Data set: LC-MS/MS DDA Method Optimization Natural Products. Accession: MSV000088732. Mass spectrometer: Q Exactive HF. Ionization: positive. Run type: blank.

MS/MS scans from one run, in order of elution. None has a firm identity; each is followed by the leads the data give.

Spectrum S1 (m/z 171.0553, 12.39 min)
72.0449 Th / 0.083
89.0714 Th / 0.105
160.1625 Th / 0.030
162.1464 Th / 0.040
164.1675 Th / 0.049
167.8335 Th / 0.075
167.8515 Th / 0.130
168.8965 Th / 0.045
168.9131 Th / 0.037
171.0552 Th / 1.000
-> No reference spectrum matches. No formula scored well.

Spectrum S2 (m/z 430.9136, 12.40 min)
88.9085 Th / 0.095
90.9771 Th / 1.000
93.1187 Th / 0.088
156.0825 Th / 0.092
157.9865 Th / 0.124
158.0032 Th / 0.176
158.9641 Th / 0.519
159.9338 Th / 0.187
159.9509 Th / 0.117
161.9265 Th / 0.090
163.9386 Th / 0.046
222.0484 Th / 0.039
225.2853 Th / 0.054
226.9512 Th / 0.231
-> Reads as salt cluster ion (C6H6O12Na7+). (p = 0.84)

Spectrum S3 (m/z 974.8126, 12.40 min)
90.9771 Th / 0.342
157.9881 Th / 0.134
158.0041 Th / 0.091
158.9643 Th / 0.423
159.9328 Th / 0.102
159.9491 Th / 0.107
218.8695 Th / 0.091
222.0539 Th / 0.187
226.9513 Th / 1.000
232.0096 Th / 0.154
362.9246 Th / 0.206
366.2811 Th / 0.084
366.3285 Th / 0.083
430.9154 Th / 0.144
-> Reads as salt cluster ion (C14H10O24F6Na13+). This scan alone may not settle the call. (p = 0.86)

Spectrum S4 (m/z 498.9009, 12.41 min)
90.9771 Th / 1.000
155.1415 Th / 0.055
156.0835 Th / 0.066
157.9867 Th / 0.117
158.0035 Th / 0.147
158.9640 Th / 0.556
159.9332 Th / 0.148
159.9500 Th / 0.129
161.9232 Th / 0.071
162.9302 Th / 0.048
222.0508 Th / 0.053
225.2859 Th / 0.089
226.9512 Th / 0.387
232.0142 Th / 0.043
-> Reads as salt cluster ion (C7H3O10F6Na6+). (p = 0.96)

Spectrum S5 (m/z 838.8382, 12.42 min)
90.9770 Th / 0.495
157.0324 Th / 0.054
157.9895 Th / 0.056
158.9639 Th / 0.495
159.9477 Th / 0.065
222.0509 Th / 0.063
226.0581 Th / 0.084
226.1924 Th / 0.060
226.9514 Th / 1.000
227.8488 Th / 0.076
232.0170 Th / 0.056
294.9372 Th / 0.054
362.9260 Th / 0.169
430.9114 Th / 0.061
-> Reads as salt cluster ion (C12H8O20F6Na11+). This scan alone may not settle the call. (p = 0.88)

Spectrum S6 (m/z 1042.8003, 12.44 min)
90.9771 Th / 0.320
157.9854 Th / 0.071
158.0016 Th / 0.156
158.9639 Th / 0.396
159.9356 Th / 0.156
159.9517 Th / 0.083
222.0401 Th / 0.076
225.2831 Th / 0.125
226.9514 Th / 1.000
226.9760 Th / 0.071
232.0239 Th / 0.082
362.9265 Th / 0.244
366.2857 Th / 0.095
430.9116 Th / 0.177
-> Reads as salt cluster ion (C15H11O26F6Na14+). This scan alone may not settle the call. (p = 0.89)

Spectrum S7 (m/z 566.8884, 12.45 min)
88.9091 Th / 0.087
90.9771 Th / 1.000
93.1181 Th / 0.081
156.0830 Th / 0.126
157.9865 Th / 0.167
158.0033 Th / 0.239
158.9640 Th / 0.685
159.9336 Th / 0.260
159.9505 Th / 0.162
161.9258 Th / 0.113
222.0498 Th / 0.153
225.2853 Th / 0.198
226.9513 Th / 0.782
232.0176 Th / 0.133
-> Reads as inorganic or metal-containing ion. (p = 0.80)

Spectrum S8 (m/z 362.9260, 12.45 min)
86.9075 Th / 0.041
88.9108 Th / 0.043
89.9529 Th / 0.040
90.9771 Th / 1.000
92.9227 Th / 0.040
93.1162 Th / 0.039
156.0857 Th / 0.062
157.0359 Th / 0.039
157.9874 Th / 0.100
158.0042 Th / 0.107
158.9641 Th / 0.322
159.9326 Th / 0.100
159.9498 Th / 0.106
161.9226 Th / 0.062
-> Reads as inorganic or metal-containing ion. (p = 0.80)

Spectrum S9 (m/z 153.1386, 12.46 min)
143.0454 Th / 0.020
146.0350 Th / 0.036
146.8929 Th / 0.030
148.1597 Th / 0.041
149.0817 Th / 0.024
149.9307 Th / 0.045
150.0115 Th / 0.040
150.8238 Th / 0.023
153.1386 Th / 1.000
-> Ion formula probably C9H17N2+.

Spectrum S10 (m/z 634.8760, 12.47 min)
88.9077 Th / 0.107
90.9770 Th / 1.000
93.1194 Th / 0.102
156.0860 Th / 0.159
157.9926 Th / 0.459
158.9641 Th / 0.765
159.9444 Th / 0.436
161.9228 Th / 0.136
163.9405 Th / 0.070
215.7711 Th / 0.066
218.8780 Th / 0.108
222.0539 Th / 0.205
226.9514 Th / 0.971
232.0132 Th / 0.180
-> Reads as inorganic or metal-containing ion. (p = 0.80)

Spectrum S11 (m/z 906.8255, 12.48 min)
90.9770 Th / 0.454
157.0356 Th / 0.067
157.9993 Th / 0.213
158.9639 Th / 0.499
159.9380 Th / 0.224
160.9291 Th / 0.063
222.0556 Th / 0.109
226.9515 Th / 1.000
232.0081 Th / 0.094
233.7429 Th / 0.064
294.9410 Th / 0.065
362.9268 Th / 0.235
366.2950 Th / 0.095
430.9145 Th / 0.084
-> Reads as salt cluster ion (C13H13O26Na14+). (p = 0.57)

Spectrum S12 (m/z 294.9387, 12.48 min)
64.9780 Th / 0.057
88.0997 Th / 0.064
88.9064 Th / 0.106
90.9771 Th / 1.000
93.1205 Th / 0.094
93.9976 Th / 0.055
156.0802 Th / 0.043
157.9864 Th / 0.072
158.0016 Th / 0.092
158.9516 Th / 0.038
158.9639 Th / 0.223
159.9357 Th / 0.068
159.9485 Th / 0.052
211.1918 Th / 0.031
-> Reads as inorganic or metal-containing ion. (p = 0.65)

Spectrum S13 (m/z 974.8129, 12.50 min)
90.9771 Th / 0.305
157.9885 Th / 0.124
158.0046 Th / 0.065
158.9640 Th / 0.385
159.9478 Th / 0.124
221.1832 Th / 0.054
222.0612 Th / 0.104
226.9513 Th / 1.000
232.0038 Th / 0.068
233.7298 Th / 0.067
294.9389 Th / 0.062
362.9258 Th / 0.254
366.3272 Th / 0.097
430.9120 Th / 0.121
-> Reads as salt cluster ion (C14H10O24F6Na13+). (p = 0.88)

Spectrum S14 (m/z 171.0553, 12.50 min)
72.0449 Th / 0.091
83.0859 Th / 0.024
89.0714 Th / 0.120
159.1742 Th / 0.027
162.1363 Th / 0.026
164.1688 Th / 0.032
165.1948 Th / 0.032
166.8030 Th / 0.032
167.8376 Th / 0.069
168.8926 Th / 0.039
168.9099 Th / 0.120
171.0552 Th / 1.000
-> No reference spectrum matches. No formula scored well.

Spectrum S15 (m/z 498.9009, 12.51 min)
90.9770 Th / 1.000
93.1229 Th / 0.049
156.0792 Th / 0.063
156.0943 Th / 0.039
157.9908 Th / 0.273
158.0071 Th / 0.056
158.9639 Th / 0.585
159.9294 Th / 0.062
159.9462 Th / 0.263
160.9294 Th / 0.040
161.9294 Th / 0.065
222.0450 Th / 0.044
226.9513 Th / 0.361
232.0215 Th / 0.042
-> Reads as salt cluster ion (C7H3O10F6Na6+). (p = 0.96)

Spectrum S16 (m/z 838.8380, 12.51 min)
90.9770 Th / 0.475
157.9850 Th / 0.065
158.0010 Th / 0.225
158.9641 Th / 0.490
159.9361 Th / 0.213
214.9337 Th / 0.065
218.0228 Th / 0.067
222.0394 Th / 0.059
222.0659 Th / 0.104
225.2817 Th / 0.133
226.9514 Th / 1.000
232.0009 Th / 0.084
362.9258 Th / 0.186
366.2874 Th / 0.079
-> Reads as salt cluster ion (C12H8O20F6Na11+). This scan alone may not settle the call. (p = 0.88)

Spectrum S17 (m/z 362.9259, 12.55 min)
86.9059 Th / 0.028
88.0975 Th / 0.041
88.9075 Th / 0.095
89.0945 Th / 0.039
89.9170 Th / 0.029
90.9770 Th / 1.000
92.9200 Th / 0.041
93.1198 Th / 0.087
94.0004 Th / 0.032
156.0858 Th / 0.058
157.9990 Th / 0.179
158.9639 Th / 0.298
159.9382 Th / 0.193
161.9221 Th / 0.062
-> Reads as inorganic or metal-containing ion. This scan alone may not settle the call. (p = 0.78)

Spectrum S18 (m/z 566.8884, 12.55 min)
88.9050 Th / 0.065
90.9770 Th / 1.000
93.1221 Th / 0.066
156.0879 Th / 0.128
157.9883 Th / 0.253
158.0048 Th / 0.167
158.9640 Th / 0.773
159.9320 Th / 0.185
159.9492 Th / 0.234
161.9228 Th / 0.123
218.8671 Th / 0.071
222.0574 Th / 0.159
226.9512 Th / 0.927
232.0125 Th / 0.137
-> Reads as inorganic or metal-containing ion. (p = 0.80)

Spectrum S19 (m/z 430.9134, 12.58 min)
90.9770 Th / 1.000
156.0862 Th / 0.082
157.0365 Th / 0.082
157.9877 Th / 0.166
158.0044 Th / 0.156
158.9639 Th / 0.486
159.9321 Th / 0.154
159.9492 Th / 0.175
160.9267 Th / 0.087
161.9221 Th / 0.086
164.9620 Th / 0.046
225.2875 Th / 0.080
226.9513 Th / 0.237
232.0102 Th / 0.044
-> Reads as inorganic or metal-containing ion. (p = 0.65)

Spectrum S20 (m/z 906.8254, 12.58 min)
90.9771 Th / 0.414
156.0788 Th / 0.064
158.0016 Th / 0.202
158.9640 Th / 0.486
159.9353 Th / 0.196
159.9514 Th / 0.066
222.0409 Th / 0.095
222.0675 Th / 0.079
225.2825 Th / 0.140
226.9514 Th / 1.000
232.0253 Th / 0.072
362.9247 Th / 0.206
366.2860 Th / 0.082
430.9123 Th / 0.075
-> Reads as salt cluster ion (C13H13O26Na14+). (p = 0.57)

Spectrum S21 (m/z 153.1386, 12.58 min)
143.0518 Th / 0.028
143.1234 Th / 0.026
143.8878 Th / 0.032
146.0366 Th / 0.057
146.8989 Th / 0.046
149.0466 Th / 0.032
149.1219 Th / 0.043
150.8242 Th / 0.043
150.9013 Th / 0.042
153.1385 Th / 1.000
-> Ion formula probably C9H17N2+. Another ion of the same compound would help confirm this.

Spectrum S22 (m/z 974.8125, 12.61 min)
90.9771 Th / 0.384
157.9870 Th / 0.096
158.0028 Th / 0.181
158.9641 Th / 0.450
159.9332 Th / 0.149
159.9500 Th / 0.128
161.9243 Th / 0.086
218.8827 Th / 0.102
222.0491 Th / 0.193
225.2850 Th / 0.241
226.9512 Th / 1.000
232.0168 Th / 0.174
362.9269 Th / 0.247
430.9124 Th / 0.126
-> Reads as salt cluster ion (C14H14O28Na15+). This scan alone may not settle the call. (p = 0.78)

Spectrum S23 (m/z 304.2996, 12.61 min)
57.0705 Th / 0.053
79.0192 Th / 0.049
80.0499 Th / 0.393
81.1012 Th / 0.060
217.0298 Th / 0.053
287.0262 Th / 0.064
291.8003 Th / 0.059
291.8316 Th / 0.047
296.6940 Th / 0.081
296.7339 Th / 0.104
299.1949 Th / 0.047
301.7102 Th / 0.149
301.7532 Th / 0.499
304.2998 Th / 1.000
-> Ion formula C21H38N+; adduct and structure open.

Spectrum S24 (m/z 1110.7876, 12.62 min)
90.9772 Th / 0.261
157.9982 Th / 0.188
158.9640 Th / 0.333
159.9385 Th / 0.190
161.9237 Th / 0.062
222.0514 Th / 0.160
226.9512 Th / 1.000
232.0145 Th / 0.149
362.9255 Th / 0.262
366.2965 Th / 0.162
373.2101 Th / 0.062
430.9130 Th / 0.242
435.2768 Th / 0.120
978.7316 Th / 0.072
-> Reads as salt cluster ion (C16H12O28F6Na15+). This scan alone may not settle the call. (p = 0.87)

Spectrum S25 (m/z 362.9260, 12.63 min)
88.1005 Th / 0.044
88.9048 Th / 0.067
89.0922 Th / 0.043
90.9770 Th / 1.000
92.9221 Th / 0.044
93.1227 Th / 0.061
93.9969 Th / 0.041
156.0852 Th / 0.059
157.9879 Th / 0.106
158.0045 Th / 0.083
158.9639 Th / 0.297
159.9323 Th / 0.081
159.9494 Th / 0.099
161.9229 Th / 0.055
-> Reads as inorganic or metal-containing ion. (p = 0.80)

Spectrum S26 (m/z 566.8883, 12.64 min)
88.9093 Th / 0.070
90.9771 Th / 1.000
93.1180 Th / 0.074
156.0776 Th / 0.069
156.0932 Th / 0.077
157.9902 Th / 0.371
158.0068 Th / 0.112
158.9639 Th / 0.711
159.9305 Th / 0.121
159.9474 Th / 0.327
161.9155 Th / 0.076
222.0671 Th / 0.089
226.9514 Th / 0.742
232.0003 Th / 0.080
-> Reads as inorganic or metal-containing ion. (p = 0.80)

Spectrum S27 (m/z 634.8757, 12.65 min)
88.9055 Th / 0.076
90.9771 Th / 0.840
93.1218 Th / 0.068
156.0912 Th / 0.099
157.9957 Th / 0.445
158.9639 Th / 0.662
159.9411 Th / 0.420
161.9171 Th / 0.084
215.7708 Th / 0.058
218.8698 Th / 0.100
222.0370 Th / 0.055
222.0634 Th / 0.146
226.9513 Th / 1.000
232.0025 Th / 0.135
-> Reads as inorganic or metal-containing ion. (p = 0.80)

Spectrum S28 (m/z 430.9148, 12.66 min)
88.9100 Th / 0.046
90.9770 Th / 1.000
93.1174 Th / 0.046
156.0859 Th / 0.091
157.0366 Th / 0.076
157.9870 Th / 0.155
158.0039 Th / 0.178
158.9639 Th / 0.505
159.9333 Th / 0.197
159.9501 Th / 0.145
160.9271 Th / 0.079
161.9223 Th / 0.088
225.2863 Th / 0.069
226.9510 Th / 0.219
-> Reads as inorganic or metal-containing ion. (p = 0.65)

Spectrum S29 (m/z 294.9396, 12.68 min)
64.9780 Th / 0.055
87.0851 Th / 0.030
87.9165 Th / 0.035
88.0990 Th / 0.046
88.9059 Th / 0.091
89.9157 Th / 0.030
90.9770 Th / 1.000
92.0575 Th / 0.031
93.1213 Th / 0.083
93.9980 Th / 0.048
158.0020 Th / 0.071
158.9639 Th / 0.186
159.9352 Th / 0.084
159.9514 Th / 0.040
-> Reads as inorganic or metal-containing ion. (p = 0.65)
